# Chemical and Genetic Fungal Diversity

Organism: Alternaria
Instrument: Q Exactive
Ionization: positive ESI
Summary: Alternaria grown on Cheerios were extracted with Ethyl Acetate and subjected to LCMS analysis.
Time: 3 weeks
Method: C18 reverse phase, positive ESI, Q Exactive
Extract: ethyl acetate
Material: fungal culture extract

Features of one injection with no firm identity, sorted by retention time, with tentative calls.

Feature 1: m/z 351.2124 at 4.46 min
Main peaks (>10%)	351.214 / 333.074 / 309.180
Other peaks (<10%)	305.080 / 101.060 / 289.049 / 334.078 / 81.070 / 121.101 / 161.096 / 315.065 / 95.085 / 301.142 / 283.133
Best ion formula, uncertain: C18H32NaO5+. This scan alone may not settle the call.

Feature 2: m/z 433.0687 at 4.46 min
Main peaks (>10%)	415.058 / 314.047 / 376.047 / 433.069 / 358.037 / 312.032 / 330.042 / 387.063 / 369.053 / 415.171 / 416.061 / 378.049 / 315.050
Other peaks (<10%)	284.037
Probably not a sample metabolite as such: iron adduct ion, FeC18H21N2O7+.

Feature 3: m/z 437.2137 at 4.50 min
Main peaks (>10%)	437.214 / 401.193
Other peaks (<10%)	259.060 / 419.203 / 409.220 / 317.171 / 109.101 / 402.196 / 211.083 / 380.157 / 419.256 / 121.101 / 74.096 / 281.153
Best ion formula, uncertain: C21H34NaO8+.
Peaks: 109.101: C8H13+; 281.153: C19H21O2+; 317.171: C17H26NaO4+; 409.220: C20H34NaO7+ loss of CO; 419.203: C21H32NaO7+ loss of H2O; 437.214: C21H34NaO8+ precursor

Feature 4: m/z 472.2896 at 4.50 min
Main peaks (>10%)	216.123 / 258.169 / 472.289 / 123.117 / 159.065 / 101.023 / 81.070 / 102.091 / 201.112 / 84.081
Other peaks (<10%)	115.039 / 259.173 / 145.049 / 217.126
Best ion formula, uncertain: C24H42NO8+. This scan alone may not settle the call.
Peaks: 81.070: C6H9+; 84.081: C5H10N+; 101.023: C4H5O3+; 102.091: C5H12NO+; 115.039: C5H7O3+; 123.117: C9H15+; 145.049: C6H9O4+; 159.065: C7H11O4+; 201.112: C10H17O4+; 216.123: C10H18NO4+; 258.169: C13H24NO4+; 472.289: C24H42NO8+ precursor

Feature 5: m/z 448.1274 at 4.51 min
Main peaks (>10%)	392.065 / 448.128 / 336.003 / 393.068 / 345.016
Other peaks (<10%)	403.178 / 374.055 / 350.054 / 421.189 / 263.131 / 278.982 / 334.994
Reads as metal adduct ion.

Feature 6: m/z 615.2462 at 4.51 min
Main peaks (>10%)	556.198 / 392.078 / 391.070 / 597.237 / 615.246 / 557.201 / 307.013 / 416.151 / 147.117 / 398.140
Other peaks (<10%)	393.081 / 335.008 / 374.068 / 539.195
Neutral losses: H2O to 597.237. Small ions: 147.117 C11H15+. Formula candidates: C38H35N2O6+, score 0.28. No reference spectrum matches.

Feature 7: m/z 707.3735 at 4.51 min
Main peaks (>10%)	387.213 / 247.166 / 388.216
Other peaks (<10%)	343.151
Formula candidates: C39H56NaO10+, score 0.15. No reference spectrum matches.

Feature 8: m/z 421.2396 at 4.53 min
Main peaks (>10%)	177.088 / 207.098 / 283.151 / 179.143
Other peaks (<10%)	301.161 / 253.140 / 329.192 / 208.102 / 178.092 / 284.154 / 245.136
[M+H]+ of C16H32N6O7, probably COCOCN(COC)c1nc(N(COC)COC)nc(N(COC)COC)n1. Class: Organonitrogen compounds.
Peaks: 177.088: C7H9N6+; 179.143: C12H19O+; 207.098: C8H11N6O+; 253.140: C9H21N2O6+; 301.161: C11H21N6O4+; 329.192: C13H25N6O4+ loss of C3H8O3
Possible structures for C16H32N6O7 [M+H]+ (probability): COCOCN(COC)c1nc(N(COC)COC)nc(N(COC)COC)n1 (75%); none of these (25%)
